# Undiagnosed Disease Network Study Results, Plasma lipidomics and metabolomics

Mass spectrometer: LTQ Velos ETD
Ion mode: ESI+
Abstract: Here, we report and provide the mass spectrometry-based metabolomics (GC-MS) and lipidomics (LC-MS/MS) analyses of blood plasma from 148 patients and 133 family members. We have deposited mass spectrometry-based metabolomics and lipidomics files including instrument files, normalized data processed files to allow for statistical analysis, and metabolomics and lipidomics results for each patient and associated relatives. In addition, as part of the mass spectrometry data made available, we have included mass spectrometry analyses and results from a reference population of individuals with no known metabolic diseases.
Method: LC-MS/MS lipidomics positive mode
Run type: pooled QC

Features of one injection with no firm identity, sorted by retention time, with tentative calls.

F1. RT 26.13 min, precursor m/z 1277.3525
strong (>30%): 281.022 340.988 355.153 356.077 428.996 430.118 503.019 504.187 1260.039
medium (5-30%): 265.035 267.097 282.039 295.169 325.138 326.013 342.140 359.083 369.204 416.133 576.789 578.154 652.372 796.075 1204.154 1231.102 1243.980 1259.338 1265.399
Reads as siloxane background ion. A better scan would help confirm this.

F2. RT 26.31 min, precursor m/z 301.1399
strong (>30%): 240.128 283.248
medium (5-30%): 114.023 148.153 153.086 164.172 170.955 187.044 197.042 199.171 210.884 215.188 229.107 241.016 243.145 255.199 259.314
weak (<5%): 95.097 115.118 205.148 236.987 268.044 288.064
Tentative composition C16H22NaO4+. A better scan would help confirm this.

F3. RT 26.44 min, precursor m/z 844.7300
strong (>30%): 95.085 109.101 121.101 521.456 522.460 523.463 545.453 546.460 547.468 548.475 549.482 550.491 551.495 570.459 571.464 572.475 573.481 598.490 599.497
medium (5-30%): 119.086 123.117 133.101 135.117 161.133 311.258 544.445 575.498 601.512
Ion formula C53H96NO6+; adduct and structure open. What was isolated is the M+2 isotope of that ion.

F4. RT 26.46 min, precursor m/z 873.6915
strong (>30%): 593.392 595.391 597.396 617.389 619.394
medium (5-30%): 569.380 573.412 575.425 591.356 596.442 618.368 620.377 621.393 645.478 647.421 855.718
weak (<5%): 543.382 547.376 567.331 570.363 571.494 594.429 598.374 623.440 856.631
Tentative composition C55H94NaO6+. A better scan would help confirm this.

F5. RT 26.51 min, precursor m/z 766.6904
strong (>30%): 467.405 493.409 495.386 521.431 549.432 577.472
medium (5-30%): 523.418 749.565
Tentative composition C47H92NO6+. Some main peaks are unassigned, so the spectrum may be mixed.

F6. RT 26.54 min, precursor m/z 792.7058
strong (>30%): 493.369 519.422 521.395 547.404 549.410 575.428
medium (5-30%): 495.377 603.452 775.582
Ion formula C49H94NO6+; adduct and structure open. A better scan would help confirm this. Some main peaks are unassigned, so the spectrum may be mixed.

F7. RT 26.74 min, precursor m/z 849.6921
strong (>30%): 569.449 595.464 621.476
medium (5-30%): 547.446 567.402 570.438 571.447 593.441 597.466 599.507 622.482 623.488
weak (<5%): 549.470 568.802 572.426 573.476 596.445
Ion formula C53H94NaO6+; adduct and structure open.

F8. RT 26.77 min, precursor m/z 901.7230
strong (>30%): 621.486 901.725 [C57H98NaO6+ precursor]
medium (5-30%): 599.504 [C39H67O4+] 600.508 622.490
weak (<5%): 95.085 [C7H11+] 109.101 121.101 123.117 135.117 263.237 [C18H31O+] 303.229 [C18H32NaO2+] 597.488 601.519 619.470 623.502
Tentative composition C57H98NaO6+.

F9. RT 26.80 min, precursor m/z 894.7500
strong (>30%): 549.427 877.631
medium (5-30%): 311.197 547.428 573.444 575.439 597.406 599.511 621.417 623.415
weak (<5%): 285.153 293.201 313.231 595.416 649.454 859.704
Ion formula C57H100NO6+; adduct and structure open. A better scan would help confirm this.

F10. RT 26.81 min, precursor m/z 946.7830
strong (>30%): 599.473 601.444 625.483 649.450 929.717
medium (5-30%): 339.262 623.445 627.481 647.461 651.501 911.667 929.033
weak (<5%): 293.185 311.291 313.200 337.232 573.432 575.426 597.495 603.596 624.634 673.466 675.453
Tentative composition C61H104NO6+.

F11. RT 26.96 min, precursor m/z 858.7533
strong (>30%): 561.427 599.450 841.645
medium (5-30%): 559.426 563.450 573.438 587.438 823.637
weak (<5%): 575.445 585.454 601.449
Ion formula C54H100NO6+; adduct and structure open. A better scan would help confirm this. Some main peaks are unassigned, so the spectrum may be mixed.

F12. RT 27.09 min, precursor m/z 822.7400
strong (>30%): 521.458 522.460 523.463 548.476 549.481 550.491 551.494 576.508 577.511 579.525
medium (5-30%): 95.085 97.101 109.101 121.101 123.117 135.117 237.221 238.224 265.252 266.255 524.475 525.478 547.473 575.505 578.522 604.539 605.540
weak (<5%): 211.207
Fragments with one fitting formula: 135.117 C10H15+, 123.117 C9H15+, 121.101 C9H13+, 109.101 C8H13+, 97.101 C7H13+, 95.085 C7H11+. No formula scored well. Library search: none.

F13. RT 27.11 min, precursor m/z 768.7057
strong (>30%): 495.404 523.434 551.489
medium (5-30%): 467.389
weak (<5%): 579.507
Ion formula C47H94NO6+; adduct and structure open. Some main peaks are unassigned, so the spectrum may be mixed.

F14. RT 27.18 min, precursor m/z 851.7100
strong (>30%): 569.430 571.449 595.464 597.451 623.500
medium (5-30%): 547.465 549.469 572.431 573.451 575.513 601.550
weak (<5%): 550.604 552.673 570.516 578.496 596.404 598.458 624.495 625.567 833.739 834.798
Ion formula C53H96NaO6+; adduct and structure open. Another ion of the same compound would help confirm this.

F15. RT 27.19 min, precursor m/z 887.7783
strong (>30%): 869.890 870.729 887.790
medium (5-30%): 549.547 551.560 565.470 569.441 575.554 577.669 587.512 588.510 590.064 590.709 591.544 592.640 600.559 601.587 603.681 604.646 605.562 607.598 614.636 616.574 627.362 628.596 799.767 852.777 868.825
Tentative composition C55H103N2O6+. Another ion of the same compound would help confirm this.
